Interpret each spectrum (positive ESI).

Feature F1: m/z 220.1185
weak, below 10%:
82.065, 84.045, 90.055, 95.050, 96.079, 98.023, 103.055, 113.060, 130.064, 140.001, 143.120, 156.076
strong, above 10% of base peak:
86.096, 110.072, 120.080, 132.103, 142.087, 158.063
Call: The ion is C9H18NO5+. A better scan would help confirm this. Eluted at 1.4 min.
Peak assignments: 82.065: C5H8N+; 84.045: C4H6NO+; 86.096: C5H12N+; 90.055: C3H8NO2+; 95.050: C6H7O+; 103.055: C8H7+; 113.060: C6H9O2+; 120.080: C8H10N+; 132.103: C6H14NO2+ loss of C3H4O3

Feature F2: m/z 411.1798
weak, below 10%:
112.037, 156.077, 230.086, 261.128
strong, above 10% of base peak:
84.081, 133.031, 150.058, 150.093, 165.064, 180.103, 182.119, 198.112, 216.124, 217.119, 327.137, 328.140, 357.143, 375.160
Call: Ion C16H31N2O8S+, likely [M+H]+ of C16H30N2O8S; structure open. Eluted at 1.3 min.
Peak assignments: 84.081: C5H10N+; 133.031: C5H9O2S+; 150.058: C5H12NO2S+; 198.112: C10H16NO3+; 216.124: C13H16N2O+•; 217.119: C9H17N2O4+; 261.128: C11H21N2O3S+; 327.137: C15H23N2O4S+ loss of CH8O4; 375.160: C16H27N2O6S+ loss of 2 H2O
Candidates for C16H30N2O8S [M+H]+, with the chance of each: 0.09 CSCCC(NC(=O)C(NCC(=O)C(O)C(O)C(O)CO)C(C)C)C(=O)O (in silico); 0.04 CSCCC(NC(=O)C(NCC1(O)OCC(O)C(O)C1O)C(C)C)C(=O)O (in silico); 0.87 none of these

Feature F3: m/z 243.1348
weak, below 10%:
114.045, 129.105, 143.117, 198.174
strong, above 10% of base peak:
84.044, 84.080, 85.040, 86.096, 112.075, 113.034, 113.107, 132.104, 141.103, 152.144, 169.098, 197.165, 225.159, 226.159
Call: Ion C11H19N2O4+, likely [M+H]+ of C11H18N2O4; structure open. Likely class: Carboxylic acids and derivatives. Eluted at 1.4 min.
Peak assignments: 84.044: C4H6NO+; 84.080: C5H10N+; 85.040: C3H5N2O+; 86.096: C5H12N+; 112.075: C6H10NO+; 113.034: C4H5N2O2+; 113.107: C6H13N2+; 143.117: C7H15N2O+; 152.144: C10H18N+ loss of CHNO4; 169.098: C8H13N2O2+ loss of C3H6O2

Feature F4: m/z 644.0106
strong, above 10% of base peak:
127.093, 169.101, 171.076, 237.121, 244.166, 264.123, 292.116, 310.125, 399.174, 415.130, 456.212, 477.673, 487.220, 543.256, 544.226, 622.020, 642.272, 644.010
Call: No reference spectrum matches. Formula: undetermined. Low-mass fragments fit 171.076 C7H11N2O3+, 169.101 C13H13+. Eluted at 1.2 min.

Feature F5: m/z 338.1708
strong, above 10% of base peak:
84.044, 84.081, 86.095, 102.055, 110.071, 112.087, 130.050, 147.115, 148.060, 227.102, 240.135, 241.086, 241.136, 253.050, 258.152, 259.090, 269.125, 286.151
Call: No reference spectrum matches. Tentative formulas, best first: C16H24N3O5+ (score 0.14, explains 65%). Low-mass fragments fit 130.050 C5H8NO3+, 112.087 C5H10N3+, 102.055 C4H8NO2+, 84.081 C5H10N+, 84.044 C4H6NO+. Eluted at 1.3 min.

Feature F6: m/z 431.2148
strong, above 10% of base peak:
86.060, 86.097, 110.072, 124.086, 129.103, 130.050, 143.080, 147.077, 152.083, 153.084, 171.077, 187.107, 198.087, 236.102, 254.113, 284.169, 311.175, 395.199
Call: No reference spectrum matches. Formula: undetermined. Low-mass fragments fit 130.050 C5H8NO3+, 86.097 C5H12N+, 86.060 C4H8NO+. Eluted at 1.3 min.

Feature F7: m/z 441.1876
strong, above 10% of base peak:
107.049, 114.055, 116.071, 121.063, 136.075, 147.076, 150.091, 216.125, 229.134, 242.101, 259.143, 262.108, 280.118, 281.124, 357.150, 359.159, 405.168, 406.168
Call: Tentative composition C20H29N2O9+. Eluted at 1.4 min.
Peak assignments: 107.049: C7H7O+; 114.055: C5H8NO2+; 116.071: C5H10NO2+; 136.075: C8H10NO+; 147.076: C5H11N2O3+; 150.091: C9H12NO+; 216.125: C13H16N2O+•; 229.134: C14H17N2O+; 242.101: C11H16NO5+; 259.143: C15H19N2O2+; 262.108: C14H16NO4+; 280.118: C14H18NO5+; 359.159: C19H23N2O5+ loss of CH6O4
Candidates for C20H28N2O9 [M+H]+, with the chance of each: 0.08 O=C(CNC(Cc1ccc(O)cc1)C(=O)N1CCCC1C(=O)O)C(O)C(O)C(O)CO (in silico); 0.05 O=C(O)C1CCCN1C(=O)C(Cc1ccc(O)cc1)NCC1(O)OC(CO)C(O)C1O (in silico); 0.87 none of these

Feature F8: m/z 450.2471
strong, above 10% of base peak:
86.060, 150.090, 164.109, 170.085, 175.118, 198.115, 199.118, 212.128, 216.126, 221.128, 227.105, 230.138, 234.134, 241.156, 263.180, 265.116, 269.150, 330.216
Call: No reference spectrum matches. Formula: undetermined. Low-mass fragments fit 86.060 C4H8NO+. Eluted at 1.3 min.

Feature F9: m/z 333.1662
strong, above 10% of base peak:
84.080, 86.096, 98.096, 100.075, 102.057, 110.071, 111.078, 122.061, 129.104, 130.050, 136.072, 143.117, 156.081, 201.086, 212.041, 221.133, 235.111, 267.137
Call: Tentative composition C14H25N2O7+. This ion alone may not settle the call. Eluted at 1.3 min.

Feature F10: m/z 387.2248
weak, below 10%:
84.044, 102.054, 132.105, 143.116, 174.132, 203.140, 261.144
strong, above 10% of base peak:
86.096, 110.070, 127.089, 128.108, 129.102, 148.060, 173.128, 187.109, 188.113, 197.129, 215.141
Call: Tentative composition C17H31N4O6+. Eluted at 1.2 min.

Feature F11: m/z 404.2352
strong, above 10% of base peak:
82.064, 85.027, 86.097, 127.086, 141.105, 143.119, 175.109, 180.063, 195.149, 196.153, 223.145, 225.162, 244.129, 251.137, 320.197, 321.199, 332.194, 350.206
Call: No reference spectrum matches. Formula: undetermined. Low-mass fragments fit 143.119 C7H15N2O+, 86.097 C5H12N+, 82.064 C5H8N+. Eluted at 1.3 min.

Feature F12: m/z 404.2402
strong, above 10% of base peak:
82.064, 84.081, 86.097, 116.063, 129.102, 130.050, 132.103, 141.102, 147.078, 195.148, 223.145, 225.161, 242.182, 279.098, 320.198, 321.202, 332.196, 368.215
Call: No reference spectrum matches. Formula: undetermined. Low-mass fragments fit 132.103 C6H14NO2+, 130.050 C5H8NO3+, 86.097 C5H12N+, 84.081 C5H10N+. Eluted at 1.3 min.

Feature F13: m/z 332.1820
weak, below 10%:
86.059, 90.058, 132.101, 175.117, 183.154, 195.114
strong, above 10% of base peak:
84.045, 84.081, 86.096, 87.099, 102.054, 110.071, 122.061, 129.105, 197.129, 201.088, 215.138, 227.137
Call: Ion C14H26N3O6+, likely [M+H]+ of C14H25N3O6; structure open. Eluted at 1.4 min.
Peak assignments: 84.045: C4H6NO+; 84.081: C5H10N+; 86.059: C4H8NO+; 86.096: C5H12N+; 102.054: C4H8NO2+; 110.071: C5H8N3+; 122.061: C7H8NO+; 132.101: C6H14NO2+; 197.129: C10H17N2O2+; 215.138: C10H19N2O3+
Candidates for C14H25N3O6 [M+H]+, with the chance of each: 0.21 Ile-Glu-Ala, CCC(C)C(N)C(=O)NC(CCC(=O)O)C(=O)NC(C)C(=O)O; 0.05 Glu-Ala-Leu, CC(C)CC(NC(=O)C(C)NC(=O)C(N)CCC(=O)O)C(=O)O; 0.04 Ala-Glu-Ile, CCC(C)C(NC(=O)C(CCC(=O)O)NC(=O)C(C)N)C(=O)O; 0.04 Glu-Ile-Ala, CCC(C)C(NC(=O)C(N)CCC(=O)O)C(=O)NC(C)C(=O)O; 0.66 none of these

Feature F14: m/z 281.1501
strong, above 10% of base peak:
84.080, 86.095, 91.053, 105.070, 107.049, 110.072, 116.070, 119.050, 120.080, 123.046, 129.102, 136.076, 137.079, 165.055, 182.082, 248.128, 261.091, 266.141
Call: Tentative composition C14H21N2O4+. Likely class: Carboxylic acids and derivatives. Eluted at 1.3 min.
Peak assignments: 105.070: C8H9+; 107.049: C7H7O+; 116.070: C5H10NO2+; 119.050: C8H7O+; 120.080: C8H10N+; 129.102: C6H13N2O+; 136.076: C8H10NO+; 165.055: C9H9O3+; 182.082: C9H12NO3+ loss of C5H9NO
Candidates for C14H20N2O4 [M+H]+, with the chance of each: 0.21 2-(5-aminopentanoylamino)-3-(4-hydroxyphenyl)propanoic acid, NCCCCC(=O)NC(Cc1ccc(O)cc1)C(=O)O; 0.06 2-(3-aminopentanoylamino)-3-(4-hydroxyphenyl)propanoic acid, CCC(N)CC(=O)NC(Cc1ccc(O)cc1)C(=O)O; 0.05 2-(4-aminopentanoylamino)-3-(4-hydroxyphenyl)propanoic acid, CC(N)CCC(=O)NC(Cc1ccc(O)cc1)C(=O)O; 0.68 none of these

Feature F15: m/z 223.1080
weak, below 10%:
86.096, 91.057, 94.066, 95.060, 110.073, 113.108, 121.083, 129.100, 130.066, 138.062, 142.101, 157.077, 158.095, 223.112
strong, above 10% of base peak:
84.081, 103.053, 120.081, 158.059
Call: Ion C11H15N2O3+, likely [M+H]+ of C11H14N2O3; structure open. Likely class: Carboxylic acids and derivatives. Eluted at 1.3 min.
Peak assignments: 84.081: C5H10N+; 86.096: C5H12N+; 103.053: C8H7+; 120.081: C8H10N+; 130.066: C9H8N+ loss of C2H7NO3; 158.059: C10H8NO+ loss of CH7NO2
Candidates for C11H14N2O3 [M+H]+, with the chance of each: 0.08 2-acetamido-N-hydroxy-3-phenylpropanamide, CC(=O)NC(Cc1ccccc1)C(=O)NO; 0.04 Glycyl-phenylalanine, NCC(=O)NC(Cc1ccccc1)C(=O)O; 0.88 none of these

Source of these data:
Source given for the study: multiple bacteria species
MS platform: maXis
Method: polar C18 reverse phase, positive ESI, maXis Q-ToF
Extract: methanol
Medium: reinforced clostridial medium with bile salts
Time: 72 h anaerobic incubation
Strain: Porphyromonas sp. KLE1280
Material: bacterial culture
Title: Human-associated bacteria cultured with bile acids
